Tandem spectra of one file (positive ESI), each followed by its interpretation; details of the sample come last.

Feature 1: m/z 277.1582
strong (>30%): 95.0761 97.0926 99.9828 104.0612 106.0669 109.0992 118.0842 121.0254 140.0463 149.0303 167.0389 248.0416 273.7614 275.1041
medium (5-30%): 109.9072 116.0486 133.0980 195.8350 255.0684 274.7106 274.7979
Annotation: Neutral losses: C6H12O6 to 97.0926. Fragments with one fitting formula: 118.0842 C5H12NO2+. Retention time: 18.5 min.

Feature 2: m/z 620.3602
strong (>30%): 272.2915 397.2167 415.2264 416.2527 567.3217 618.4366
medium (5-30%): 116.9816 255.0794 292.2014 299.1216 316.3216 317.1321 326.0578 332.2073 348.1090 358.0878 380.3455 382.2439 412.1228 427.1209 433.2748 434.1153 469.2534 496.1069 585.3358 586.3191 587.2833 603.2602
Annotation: Tentative formulas, best first: C37H50NO7+, score 0.12. Retention time: 18.6 min.

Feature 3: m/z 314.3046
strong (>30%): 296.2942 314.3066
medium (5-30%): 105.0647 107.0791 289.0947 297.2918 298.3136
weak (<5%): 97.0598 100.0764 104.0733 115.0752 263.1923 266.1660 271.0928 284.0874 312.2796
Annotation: Neutral losses: H2O to 296.2942. Tentative formulas, best first: C19H40NO2+, score 0.89. If right, neutral C19H39NO2, [M+H]+. Retention time: 18.7 min.

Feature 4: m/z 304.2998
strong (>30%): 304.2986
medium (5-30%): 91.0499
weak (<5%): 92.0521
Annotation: Tentative composition C21H38N+. A better scan would help confirm this. Retention time: 18.7 min.

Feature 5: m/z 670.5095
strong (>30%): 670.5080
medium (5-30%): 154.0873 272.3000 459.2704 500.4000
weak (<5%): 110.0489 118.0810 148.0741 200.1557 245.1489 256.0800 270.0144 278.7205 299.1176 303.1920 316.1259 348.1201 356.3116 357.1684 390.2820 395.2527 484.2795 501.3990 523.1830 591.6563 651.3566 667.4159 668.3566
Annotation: Fragments with one fitting formula: 154.0873 C8H12NO2+. Tentative formulas, best first: C38H72NO6S+, score 0.13. Retention time: 18.7 min.

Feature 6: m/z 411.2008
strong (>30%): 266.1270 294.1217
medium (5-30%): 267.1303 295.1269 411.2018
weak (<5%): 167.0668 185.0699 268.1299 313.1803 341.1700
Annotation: [M+H]+ of C22H26N4O4; probably CC(C)C(NC(=O)C(NC(=O)c1cc2c(cn1)[nH]c1ccccc12)C(C)C)C(=O)O or a near isomer. Likely class: Carboxylic acids and derivatives. Retention time: 18.8 min.
Assigned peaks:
  m/z 411.2018 precursor
  m/z 313.1803 C20H25O3+ (C2H2N4O lost)
  m/z 294.1217 C17H16N3O2+
  m/z 266.1270 C16H16N3O+
  m/z 185.0699 C11H9N2O+
Candidates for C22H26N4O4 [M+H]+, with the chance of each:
  CC(C)C(NC(=O)C(NC(=O)c1cc2c(cn1)[nH]c1ccccc12)C(C)C)C(=O)O: 0.73
  something else: 0.27

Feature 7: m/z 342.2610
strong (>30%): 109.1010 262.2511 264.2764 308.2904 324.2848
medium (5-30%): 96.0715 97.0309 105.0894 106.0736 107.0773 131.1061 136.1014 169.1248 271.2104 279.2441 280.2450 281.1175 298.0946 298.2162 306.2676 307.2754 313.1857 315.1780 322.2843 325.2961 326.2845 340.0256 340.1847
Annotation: Fragments with one fitting formula: 105.0894 C5H13O2+. Retention time: 18.8 min.

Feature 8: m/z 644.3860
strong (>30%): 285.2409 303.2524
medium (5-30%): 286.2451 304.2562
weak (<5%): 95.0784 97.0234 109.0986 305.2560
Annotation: Tentative composition C29H58NO14+. Retention time: 18.9 min.
Assigned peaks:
  m/z 303.2524 C17H35O4+
  m/z 285.2409 C17H33O3+

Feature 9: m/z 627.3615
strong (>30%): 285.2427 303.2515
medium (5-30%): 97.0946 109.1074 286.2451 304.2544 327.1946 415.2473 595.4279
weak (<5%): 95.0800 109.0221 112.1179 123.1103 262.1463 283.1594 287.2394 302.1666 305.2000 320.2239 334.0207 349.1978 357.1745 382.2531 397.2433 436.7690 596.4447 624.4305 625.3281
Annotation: Tentative composition C29H55O14+. Retention time: 18.9 min.
Assigned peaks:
  m/z 415.2473 C18H39O10+
  m/z 397.2433 C18H37O9+
  m/z 357.1745 C14H29O10+
  m/z 327.1946 C21H27O3+
  m/z 303.2515 C17H35O4+
  m/z 285.2427 C17H33O3+

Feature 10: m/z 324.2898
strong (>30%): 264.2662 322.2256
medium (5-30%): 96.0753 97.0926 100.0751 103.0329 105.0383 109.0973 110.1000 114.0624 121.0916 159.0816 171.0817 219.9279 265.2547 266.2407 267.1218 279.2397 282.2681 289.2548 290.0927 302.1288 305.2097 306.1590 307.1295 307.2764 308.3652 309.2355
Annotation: Tentative composition C20H38NO2+. Retention time: 18.9 min.
Assigned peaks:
  m/z 264.2662 C18H34N+ (C2H4O2 lost)
  m/z 100.0751 C5H10NO+

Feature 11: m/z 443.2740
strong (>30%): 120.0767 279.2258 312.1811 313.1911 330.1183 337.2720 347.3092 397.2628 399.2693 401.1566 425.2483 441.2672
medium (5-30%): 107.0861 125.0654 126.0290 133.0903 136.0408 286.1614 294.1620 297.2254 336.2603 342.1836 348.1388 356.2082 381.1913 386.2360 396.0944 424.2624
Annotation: Neutral losses: CH2O2 to 397.2628. Fragments with one fitting formula: 107.0861 C8H11+. Retention time: 19.0 min.

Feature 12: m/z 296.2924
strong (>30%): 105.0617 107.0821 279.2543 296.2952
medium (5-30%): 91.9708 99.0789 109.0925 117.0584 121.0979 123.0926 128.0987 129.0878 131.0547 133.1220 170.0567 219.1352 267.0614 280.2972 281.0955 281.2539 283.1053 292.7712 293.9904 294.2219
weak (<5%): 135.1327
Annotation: Unknown. Retention time: 19.1 min.

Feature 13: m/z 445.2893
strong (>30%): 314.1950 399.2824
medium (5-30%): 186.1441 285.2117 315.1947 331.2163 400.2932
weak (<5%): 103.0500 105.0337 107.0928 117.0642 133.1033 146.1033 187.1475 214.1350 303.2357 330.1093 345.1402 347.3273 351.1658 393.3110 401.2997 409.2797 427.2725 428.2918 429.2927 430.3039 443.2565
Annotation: Neutral losses: CH2O2 to 399.2824. Tentative formulas, best first: C26H41N2O2S+, score 0.15. Retention time: 19.1 min.

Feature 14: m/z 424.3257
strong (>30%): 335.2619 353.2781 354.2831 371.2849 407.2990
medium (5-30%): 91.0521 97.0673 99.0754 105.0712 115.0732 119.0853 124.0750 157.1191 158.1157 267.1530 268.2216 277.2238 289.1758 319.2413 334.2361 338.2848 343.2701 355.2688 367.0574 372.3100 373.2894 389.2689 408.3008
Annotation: Neutral losses: NH3 to 407.2990. Tentative formulas, best first: C25H46NO2S+, score 0.65. If C25H46NO2S+: peaks explained: 407.2990 C25H43O2S+, 355.2688 C21H39O2S+, 319.2413 C21H35S+, 158.1157 C8H16NO2+, 124.0750 C7H10NO+, 119.0853 C9H11+, 115.0732 C6H11O2+, 91.0521 C7H7+. Retention time: 19.2 min.

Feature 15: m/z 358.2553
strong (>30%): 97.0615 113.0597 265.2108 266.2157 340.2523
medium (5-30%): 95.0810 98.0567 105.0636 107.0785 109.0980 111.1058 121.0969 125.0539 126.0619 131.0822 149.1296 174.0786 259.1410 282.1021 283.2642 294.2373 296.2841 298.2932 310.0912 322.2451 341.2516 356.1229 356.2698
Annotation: Neutral losses: CH2O2 + H2O to 294.2373. Fragments with one fitting formula: 105.0636 C3H9N2O2+. Retention time: 19.2 min.

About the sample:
Species: Bacteria (unidentified marine isolate)
Mass spectrometer: micrOTOF-Q II
Sample metadata: insecticidal activity class: C; method: C18 reverse phase, ESI positive, micrOTOF-Q II; extract: ethyl acetate; medium: A1 liquid medium; material: bacterial culture extract
Project: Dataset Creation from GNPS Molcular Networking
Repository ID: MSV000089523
